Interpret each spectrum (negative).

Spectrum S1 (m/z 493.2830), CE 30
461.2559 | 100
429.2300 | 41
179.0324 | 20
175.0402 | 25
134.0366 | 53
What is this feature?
Likely formula C27H42O8 ([M-H]-, ion C27H41O8-). RT = 6.0 min

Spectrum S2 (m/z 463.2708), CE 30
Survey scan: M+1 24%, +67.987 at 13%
463.2713 | 100 C26H39O7- precursor
431.2453 | 73
295.2284 | 22 C18H31O3-
193.0502 | 14 C10H9O4-
179.0353 | 30 C9H7O4-
178.0270 | 12 C9H6O4-•
175.0397 | 25 C10H7O3-
161.0241 | 30 C9H5O3-
135.0442 | 54 C8H7O2-
134.0366 | 44 C8H6O2-•
133.0295 | 7 C8H5O2-
Annotation?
Ion formula probably C26H39O7-. This scan alone may not settle the call. RT = 6.1 min

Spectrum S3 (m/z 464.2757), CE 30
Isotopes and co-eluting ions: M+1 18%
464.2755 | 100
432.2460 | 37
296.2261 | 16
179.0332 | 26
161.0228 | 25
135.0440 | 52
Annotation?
Ion formula probably C26H39O7-. What was isolated is the M+1 isotope of that ion. RT = 6.1 min

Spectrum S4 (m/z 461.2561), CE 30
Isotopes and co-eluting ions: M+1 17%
461.2536 | 100 C26H37O7- precursor
429.2317 | 37
179.0347 | 42 C9H7O4-
178.0313 | 18
175.0372 | 22
135.0451 | 43 C8H7O2-
134.0369 | 49 C8H6O2-•
133.0287 | 17 C8H5O2-
What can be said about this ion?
Ion formula probably C26H37O7-. RT = 6.1 min

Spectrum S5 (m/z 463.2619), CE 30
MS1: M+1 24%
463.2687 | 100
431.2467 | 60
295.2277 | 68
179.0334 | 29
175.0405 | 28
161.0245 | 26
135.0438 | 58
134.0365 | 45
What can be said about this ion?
Ion formula probably C26H37O7-. What was isolated is the M+2 isotope of that ion. RT = 6.2 min

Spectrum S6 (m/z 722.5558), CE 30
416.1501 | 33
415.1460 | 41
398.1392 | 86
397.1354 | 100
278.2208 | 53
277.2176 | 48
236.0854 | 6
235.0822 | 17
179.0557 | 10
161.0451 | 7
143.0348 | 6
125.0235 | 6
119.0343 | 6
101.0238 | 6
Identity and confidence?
By mass alone: 143.0348 C6H7O4-, 101.0238 C4H5O3-. The spectrum may be mixed. RT = 6.2 min

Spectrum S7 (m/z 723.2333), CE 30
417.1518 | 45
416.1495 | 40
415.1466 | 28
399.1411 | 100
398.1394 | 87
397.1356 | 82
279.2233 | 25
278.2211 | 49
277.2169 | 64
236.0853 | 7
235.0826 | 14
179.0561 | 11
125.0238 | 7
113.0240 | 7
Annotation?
By mass alone: 113.0240 C5H5O3-. The spectrum may be mixed. RT = 6.2 min

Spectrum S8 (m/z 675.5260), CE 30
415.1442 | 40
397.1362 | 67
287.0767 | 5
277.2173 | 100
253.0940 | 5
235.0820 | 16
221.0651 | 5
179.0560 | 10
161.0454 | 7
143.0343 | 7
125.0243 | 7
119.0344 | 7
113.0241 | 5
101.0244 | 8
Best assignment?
By mass alone: 161.0454 C6H9O5-, 125.0243 C6H5O3-, 113.0241 C5H5O3-, 101.0244 C4H5O3-. The spectrum may be mixed. RT = 6.2 min

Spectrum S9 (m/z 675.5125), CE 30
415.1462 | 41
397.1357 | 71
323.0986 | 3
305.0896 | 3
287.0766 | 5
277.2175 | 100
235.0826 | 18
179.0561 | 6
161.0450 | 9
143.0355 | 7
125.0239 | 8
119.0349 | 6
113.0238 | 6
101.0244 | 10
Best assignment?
By mass alone: 119.0349 C4H7O4-, 113.0238 C5H5O3-, 101.0244 C4H5O3-. The spectrum may be mixed. RT = 6.2 min

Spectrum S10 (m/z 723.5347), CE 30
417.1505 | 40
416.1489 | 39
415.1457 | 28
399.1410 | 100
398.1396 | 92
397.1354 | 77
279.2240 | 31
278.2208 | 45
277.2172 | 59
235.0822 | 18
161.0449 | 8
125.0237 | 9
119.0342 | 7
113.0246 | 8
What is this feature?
By mass alone: 113.0246 C5H5O3-. The spectrum may be mixed. RT = 6.3 min

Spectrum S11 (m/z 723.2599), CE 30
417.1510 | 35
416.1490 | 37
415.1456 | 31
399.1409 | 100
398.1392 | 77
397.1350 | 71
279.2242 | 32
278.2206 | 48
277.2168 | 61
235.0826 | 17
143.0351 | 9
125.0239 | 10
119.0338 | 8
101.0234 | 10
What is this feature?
By mass alone: 125.0239 C6H5O3-. The spectrum may be mixed. RT = 6.3 min

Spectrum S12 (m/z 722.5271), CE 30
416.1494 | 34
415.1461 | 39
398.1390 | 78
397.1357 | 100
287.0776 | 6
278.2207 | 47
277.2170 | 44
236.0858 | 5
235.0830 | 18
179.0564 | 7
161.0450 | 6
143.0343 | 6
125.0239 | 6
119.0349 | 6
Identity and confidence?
Reads as multiply charged ion. This ion alone may not settle the call. The spectrum may be mixed. RT = 6.3 min

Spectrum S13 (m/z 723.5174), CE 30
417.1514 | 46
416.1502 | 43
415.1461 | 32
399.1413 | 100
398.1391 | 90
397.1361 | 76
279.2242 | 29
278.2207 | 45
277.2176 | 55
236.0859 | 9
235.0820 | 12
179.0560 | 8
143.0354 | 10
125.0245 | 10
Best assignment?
By mass alone: 125.0245 C6H5O3-. The spectrum may be mixed. RT = 6.3 min

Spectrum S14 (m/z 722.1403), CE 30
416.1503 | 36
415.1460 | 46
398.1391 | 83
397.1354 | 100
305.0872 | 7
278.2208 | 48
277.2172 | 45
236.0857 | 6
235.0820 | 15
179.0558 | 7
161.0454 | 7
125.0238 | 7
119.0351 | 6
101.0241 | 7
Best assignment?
By mass alone: 161.0454 C6H9O5-, 101.0241 C4H5O3-. The spectrum may be mixed. RT = 6.3 min

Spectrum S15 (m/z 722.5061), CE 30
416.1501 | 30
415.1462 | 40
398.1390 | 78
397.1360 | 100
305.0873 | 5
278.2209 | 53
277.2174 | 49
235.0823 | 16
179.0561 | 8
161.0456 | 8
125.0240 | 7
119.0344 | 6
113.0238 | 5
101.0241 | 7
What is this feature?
By mass alone: 125.0240 C6H5O3-, 101.0241 C4H5O3-. The spectrum may be mixed. RT = 6.3 min

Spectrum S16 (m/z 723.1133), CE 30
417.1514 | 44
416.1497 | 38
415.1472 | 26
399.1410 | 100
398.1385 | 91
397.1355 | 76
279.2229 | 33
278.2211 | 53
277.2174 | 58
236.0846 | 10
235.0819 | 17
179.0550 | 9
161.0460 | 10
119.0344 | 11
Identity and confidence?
Unassigned. The spectrum may be mixed. RT = 6.3 min

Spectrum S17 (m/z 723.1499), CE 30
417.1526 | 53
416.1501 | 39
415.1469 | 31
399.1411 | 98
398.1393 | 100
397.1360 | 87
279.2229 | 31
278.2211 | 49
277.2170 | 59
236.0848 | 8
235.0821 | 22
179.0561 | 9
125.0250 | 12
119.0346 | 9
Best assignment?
No confident match or formula. The spectrum may be mixed. RT = 6.3 min

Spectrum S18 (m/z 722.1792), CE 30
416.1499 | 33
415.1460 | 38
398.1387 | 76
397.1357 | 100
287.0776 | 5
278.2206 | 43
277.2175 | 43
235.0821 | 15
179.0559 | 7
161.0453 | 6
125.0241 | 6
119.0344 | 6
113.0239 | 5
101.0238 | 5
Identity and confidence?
Reads as multiply charged ion. This ion alone may not settle the call. The spectrum may be mixed. RT = 6.3 min

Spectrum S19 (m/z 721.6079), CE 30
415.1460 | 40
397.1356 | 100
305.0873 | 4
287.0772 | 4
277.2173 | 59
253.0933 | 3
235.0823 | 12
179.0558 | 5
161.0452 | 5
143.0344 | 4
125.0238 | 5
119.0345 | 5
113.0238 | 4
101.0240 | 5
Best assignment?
Reads as multiply charged ion. This ion alone may not settle the call. The spectrum may be mixed. RT = 6.3 min

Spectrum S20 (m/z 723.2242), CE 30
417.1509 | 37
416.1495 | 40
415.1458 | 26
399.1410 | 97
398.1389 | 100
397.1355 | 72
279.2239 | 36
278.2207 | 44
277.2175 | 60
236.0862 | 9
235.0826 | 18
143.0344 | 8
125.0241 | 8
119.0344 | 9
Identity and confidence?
By mass alone: 125.0241 C6H5O3-. The spectrum may be mixed. RT = 6.3 min

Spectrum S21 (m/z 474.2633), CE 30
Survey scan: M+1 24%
277.7799 | 5
277.2178 | 100 C18H29O2-
214.0486 | 5 C5H13NO6P-
Identity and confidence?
Likely the lipid LPE 18:3 (C23H42NO7P, [M-H]-). RT = 6.4 min

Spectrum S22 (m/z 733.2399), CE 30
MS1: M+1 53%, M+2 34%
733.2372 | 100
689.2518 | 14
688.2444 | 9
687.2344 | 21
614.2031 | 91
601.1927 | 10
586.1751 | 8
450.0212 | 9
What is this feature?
Losses from the precursor: CH2O2 to 687.2344. Candidate ion formulas, none certain: C41H37N2O11-, score 0.21. RT = 6.4 min

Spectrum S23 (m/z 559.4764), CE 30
277.3272 | 4
277.2174 | 100 C18H29O2-
253.0929 | 11
What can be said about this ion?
[M-H]- of C36H64O4; a weak lead is CCC=CCC=CCC=CCCCCCCCC(=O)OC(CCCCCCCC)CCCCCCCCC(=O)O or something close to it. The spectrum may be mixed. RT = 6.5 min.
Possible structures for C36H64O4 [M-H]- (probability): 30% CCC=CCC=CCC=CCCCCCCCC(=O)OC(CCCCCCCCCCCCCCC)CC(=O)O; 7% CCC=CCC=CCC=CCCCCCCCC(=O)OC(CCCCCC)CCCCCCCCCCC(=O)O; 6% CCC=CCC=CCC=CCCCCCCCC(=O)OC(CCCCCCCCC)CCCCCCCC(=O)O; 4% CCC=CCC=CCC=CCCCCCCCC(=O)OC(CCCCCCCCCCCCCCCC)C(=O)O; 3% CCC=CCC=CCC=CCCCCCCCC(=O)OC(CCCCCCCC)CCCCCCCCC(=O)O; 50% other

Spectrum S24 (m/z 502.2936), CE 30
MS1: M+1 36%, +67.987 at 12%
277.2174 | 100 C18H29O2-
242.0797 | 3
233.2260 | 4
Identity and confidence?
Likely formula C25H46NO7P ([M-H]-, ion C25H45NO7P-). RT = 6.5 min.
Possible structures for C25H46NO7P [M-H]- (probability): 43% CCC=CCC=CCC=CCCCCCCCC(=O)OCC(O)COP(=O)(O)OCCN(C)C; 57% other

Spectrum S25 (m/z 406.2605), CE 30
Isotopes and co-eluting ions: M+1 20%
277.2172 | 49 C18H29O2-
128.0353 | 100 C5H6NO3-
102.0565 | 43 C4H8NO2-
Which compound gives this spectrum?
The ion is C23H36NO5-. RT = 6.5 min

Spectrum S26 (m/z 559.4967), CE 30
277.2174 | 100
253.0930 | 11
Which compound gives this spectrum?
Candidate ion formulas, none certain: C33H67O6-, score 0.18. The spectrum may be mixed. RT = 6.5 min

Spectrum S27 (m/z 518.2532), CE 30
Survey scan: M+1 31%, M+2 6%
431.2174 | 4
171.0055 | 5 C3H8O6P-
152.9955 | 100 C3H6O5P-
Annotation?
Lipid LPS 18:3 (C24H42NO9P, [M-H]-); chains and positions are not fixed. RT = 6.5 min

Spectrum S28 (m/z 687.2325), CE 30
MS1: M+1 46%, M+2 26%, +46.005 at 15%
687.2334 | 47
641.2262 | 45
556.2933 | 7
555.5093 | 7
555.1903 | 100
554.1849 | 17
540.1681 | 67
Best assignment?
Losses from the precursor: CH2O2 to 641.2262, C5H8O4 to 555.1903. RT = 6.5 min

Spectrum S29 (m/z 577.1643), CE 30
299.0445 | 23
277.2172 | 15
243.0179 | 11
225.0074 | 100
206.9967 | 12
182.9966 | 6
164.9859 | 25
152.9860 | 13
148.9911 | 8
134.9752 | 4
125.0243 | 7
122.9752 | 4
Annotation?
By mass alone: 125.0243 C6H5O3-. Candidate ion formulas, none certain: C19H34N2O16P-, score 0.31. The spectrum may be mixed. RT = 6.7 min

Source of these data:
Source: Ipomoea batatas
Acquired on: Shimadzu LCMS-9030
Study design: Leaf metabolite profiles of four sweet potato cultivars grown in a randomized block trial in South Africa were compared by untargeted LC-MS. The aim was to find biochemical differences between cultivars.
Sample metadata: material: leaves; method: reversed-phase C18, negative mode, Shimadzu LCMS-9030 qTOF; extract: 80% methanol; strain: Jane; sample source: leaves Biological Replication
Data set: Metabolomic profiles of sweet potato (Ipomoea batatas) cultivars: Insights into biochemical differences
